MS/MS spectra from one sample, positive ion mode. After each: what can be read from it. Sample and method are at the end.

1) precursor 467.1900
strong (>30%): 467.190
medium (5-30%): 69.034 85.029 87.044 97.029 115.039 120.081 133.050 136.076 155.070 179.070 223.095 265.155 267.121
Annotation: Fragments with one fitting formula: 120.081 C8H10N+, 115.039 C5H7O3+, 97.029 C5H5O2+, 87.044 C4H7O2+, 85.029 C4H5O2+. No confident formula. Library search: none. Eluted at 94 s.

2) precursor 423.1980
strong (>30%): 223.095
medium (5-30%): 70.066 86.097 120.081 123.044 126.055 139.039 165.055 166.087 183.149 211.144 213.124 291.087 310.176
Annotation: Fragments with one fitting formula: 139.039 C7H7O3+, 120.081 C8H10N+, 86.097 C5H12N+, 70.066 C4H8N+. No confident formula. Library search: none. Eluted at 91 s.

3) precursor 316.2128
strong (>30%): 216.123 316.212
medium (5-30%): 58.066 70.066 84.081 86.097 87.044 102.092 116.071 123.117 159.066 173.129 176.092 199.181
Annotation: Fragments: 216.123 C10H18NO4+, 86.097 C5H12N+. [M+H]+ of C16H29NO5; best candidate, uncertain: COC(=O)CCC(=O)OCCN1C(C)(C)CC(O)CC1(C)C. Eluted at 90 s.
Chance of each structure for C16H29NO5 [M+H]+: COC(=O)CCC(=O)OCCN1C(C)(C)CC(O)CC1(C)C, p=0.54 | C=C(CC(=O)OC)OOCCN1C(C)(C)CC(O)CC1(C)C, p=0.04 | not listed, p=0.42

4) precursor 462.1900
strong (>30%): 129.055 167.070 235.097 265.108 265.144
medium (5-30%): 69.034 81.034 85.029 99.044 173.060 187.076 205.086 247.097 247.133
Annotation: Formula candidates: C27H28NO6+ 0.57; C19H32N3O8S+ 0.32. If right, neutral C27H27NO6, [M+H]+. Under C27H28NO6+: peaks explained: 265.144 C15H21O4+, 167.070 C9H11O3+, 129.055 C6H9O3+. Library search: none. Eluted at 90 s.

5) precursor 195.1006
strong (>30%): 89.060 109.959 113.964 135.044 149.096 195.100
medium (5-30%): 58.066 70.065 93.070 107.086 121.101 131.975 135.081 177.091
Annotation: Losses from the precursor: H2O to 177.091, CH2O2 to 149.096, C2H4O2 to 135.081. Fragments with one fitting formula: 149.096 C10H13O+, 135.081 C9H11O+, 107.086 C8H11+, 89.060 C4H9O2+, 58.066 C3H8N+. No confident formula. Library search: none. Eluted at 89 s.

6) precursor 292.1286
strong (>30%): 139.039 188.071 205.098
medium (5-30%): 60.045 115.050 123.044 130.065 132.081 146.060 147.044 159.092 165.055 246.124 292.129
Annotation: Losses from the precursor: CH2O2 to 246.124. [M+H]+ of C14H17N3O4; probably NC(CO)C(=O)NC(Cc1c[nH]c2ccccc12)C(=O)O or a near isomer. Eluted at 99 s.
Chance of each structure for C14H17N3O4 [M+H]+: NC(CO)C(=O)NC(Cc1c[nH]c2ccccc12)C(=O)O, p=0.74 | not listed, p=0.26

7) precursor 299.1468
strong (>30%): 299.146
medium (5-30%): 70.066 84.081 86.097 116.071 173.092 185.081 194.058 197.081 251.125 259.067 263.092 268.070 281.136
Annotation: Losses from the precursor: H2O to 281.136. Fragments with one fitting formula: 116.071 C5H10NO2+, 86.097 C5H12N+, 84.081 C5H10N+, 70.066 C4H8N+. No confident formula. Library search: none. Eluted at 98 s.

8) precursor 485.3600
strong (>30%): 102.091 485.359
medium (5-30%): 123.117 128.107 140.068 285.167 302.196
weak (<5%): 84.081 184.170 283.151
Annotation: Fragment formulas: 302.196 C15H28NO5+, 128.107 C7H14NO+, 123.117 C9H15+, 102.091 C5H12NO+. [M+H]+ of C26H48N2O6, probably CC1(C)CC(OC(=O)CCC(=O)OC2CC(C)(C)N(CCO)C(C)(C)C2)CC(C)(C)N1CCO. Eluted at 94 s.
Chance of each structure for C26H48N2O6 [M+H]+: CC1(C)CC(OC(=O)CCC(=O)OC2CC(C)(C)N(CCO)C(C)(C)C2)CC(C)(C)N1CCO, p=0.70 | CCON1C(C)(C)CC(OC(=O)CCC(=O)OC2CC(C)(C)N(OCC)C(C)(C)C2)CC1(C)C, p=0.04 | not listed, p=0.26

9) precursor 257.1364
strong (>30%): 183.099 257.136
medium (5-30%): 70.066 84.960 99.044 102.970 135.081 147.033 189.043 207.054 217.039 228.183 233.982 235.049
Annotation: Fragments with one fitting formula: 70.066 C4H8N+. No confident formula. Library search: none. Eluted at 93 s.

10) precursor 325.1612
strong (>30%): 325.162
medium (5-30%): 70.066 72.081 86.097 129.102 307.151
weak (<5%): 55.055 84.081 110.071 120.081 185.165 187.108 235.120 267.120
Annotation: Losses from the precursor: H2O to 307.151. Formula candidates: C12H25N2O8+ 0.63. If right, neutral C12H24N2O8, [M+H]+. Under C12H25N2O8+: main product ions: 307.151 C12H23N2O7+, 86.097 C5H12N+, 72.081 C4H10N+, 70.066 C4H8N+. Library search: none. Eluted at 99 s.

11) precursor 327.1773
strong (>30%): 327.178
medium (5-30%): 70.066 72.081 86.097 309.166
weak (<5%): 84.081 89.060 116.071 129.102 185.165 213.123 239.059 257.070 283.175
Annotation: Losses from the precursor: H2O to 309.166. Formula candidates: C12H27N2O8+ 0.74. If right, neutral C12H26N2O8, [M+H]+. Under C12H27N2O8+: peaks explained: 309.166 C12H25N2O7+, 86.097 C5H12N+, 72.081 C4H10N+, 70.066 C4H8N+. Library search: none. Eluted at 94 s.

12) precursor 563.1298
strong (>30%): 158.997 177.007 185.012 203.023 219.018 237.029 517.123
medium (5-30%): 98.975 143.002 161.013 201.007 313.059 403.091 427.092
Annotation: Losses from the precursor: CH2O2 to 517.123. Formula candidates: C19H33O15P2+ 0.35. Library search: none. Eluted at 102 s.

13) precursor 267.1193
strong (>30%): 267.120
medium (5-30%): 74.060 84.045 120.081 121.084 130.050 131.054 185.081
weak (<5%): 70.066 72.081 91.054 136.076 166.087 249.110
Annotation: Losses from the precursor: H2O to 249.110. Fragments with one fitting formula: 130.050 C5H8NO3+, 84.045 C4H6NO+, 74.060 C3H8NO+, 72.081 C4H10N+, 70.066 C4H8N+. No confident formula. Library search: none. Eluted at 97 s.

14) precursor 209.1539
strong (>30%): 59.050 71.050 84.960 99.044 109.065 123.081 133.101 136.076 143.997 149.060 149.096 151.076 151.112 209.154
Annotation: Fragments with one fitting formula: 151.112 C10H15O+, 136.076 C8H10NO+, 109.065 C7H9O+, 99.044 C5H7O2+, 59.050 C3H7O+. No confident formula. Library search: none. Eluted at 93 s.

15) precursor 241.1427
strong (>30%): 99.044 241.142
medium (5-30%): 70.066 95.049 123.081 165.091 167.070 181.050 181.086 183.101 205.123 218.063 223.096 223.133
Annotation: Losses from the precursor: H2O to 223.133, 2 H2O to 205.123. Fragments with one fitting formula: 99.044 C5H7O2+, 70.066 C4H8N+. No confident formula. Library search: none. Eluted at 88 s.

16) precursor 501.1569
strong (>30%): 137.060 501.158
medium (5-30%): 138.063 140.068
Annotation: [M+Na]+ of C20H30O13; a weak lead is Kelampayoside A, COc1cc(OC2OC(COC3OCC(O)(CO)C3O)C(O)C(O)C2O)cc(OC)c1OC or something close to it. Eluted at 91 s.
Chance of each structure for C20H30O13 [M+Na]+: Kelampayoside A, COc1cc(OC2OC(COC3OCC(O)(CO)C3O)C(O)C(O)C2O)cc(OC)c1OC, p=0.10 | COc1cc(OC2OC(COC3OCC(O)C(O)C3O)C(O)C(O)C2O)cc(OC)c1OC, p=0.05 | not listed, p=0.85

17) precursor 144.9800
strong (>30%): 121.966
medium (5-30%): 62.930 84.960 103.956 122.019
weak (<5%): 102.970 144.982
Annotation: Reads as inorganic or metal-containing ion. Eluted at 98 s.

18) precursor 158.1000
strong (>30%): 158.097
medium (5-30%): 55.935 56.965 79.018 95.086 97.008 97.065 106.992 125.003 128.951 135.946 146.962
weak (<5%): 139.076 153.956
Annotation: Fragments with one fitting formula: 95.086 C7H11+. No confident formula. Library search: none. Eluted at 93 s.

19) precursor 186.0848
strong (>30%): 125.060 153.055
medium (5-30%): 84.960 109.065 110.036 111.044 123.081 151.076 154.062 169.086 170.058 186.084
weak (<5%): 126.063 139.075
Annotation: Likely formula C9H12O4 ([M+H]+, ion C9H13O4+). What was isolated is the M+1 isotope of that ion. Eluted at 97 s.

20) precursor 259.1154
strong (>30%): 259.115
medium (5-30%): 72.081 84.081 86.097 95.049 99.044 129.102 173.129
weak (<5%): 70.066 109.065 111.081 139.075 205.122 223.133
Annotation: Fragments with one fitting formula: 129.102 C6H13N2O+, 109.065 C7H9O+, 86.097 C5H12N+, 84.081 C5H10N+, 72.081 C4H10N+. No confident formula. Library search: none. Eluted at 88 s.

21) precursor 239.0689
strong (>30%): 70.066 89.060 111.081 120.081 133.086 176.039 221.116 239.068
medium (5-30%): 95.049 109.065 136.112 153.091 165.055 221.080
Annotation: Fragments with one fitting formula: 120.081 C8H10N+, 111.081 C7H11O+, 95.049 C6H7O+, 89.060 C4H9O2+, 70.066 C4H8N+. No confident formula. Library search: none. Eluted at 90 s.

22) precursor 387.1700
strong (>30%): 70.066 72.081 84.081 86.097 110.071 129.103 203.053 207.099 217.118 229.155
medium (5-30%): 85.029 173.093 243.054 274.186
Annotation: Fragments with one fitting formula: 129.103 C6H13N2O+, 86.097 C5H12N+, 84.081 C5H10N+, 72.081 C4H10N+, 70.066 C4H8N+. Formula candidates: C16H27N4O5S+ 0.19. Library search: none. Eluted at 87 s.

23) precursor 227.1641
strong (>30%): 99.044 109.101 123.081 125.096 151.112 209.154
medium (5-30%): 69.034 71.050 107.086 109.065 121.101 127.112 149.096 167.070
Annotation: Losses from the precursor: H2O to 209.154. Fragments with one fitting formula: 151.112 C10H15O+, 109.101 C8H13+, 109.065 C7H9O+, 99.044 C5H7O2+, 71.050 C4H7O+. No confident formula. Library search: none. Eluted at 92 s.

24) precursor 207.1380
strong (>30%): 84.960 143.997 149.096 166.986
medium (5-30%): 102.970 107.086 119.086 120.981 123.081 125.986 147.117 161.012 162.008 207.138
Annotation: The ion is C13H19O2+. A better scan would help confirm this. Much of the strong signal is not assigned to this ion. Eluted at 86 s.

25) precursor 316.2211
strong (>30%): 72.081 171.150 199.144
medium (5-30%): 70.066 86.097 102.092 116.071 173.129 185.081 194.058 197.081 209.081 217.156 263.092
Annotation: Fragment formulas: 171.150 C9H19N2O+, 72.081 C4H10N+. [M+H]+ of C15H29N3O4; a weak lead is CC(C)C(N)C(=O)NC(C(=O)NC(C(=O)O)C(C)C)C(C)C or something close to it. Eluted at 98 s.
Chance of each structure for C15H29N3O4 [M+H]+: CC(C)C(N)C(=O)NC(C(=O)NC(C(=O)O)C(C)C)C(C)C, p=0.69 | not listed, p=0.31

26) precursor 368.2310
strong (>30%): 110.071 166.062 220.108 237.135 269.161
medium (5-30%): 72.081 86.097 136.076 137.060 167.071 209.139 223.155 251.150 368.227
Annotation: Fragments: 269.161 C12H21N4O3+, 237.135 C11H17N4O2+, 110.071 C5H8N3+. [M+H]+ of C17H29N5O4; a weak lead is CC(C)CC(NC(=O)C(Cc1cnc[nH]1)NC(=O)C(N)C(C)C)C(=O)O or something close to it. Class: Polypeptides. Eluted at 91 s.
Chance of each structure for C17H29N5O4 [M+H]+: CCC(C)C(NC(=O)C(Cc1cnc[nH]1)NC(=O)C(N)C(C)C)C(=O)O, p=0.12 | CC(C)CC(NC(=O)C(Cc1cnc[nH]1)NC(=O)C(N)C(C)C)C(=O)O, p=0.12 | not listed, p=0.76

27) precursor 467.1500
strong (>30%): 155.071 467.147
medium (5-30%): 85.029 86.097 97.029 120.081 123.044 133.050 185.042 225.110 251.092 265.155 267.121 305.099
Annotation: Fragments with one fitting formula: 155.071 C8H11O3+, 120.081 C8H10N+, 97.029 C5H5O2+, 86.097 C5H12N+, 85.029 C4H5O2+. No confident formula. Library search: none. Eluted at 87 s.

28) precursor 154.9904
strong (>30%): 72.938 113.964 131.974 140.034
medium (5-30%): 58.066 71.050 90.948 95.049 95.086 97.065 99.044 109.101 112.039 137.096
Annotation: Likely iron adduct ion: FeC4H7N2O+. Eluted at 97 s.

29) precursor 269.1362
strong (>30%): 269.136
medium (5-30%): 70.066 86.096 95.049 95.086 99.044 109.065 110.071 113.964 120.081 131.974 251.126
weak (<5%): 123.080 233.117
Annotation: Losses from the precursor: H2O to 251.126. Fragments with one fitting formula: 120.081 C8H10N+, 110.071 C5H8N3+, 95.086 C7H11+, 86.096 C5H12N+, 70.066 C4H8N+. No confident formula. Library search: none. Eluted at 95 s.

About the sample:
Species: Homo sapiens
Acquired on: Q Exactive
Sample: method: C18 positive ESI, Q Exactive; extract: ethanol-water (9:1); clinical group: healthy; material: vagina
Project: Amerindians UrbanizationGradient
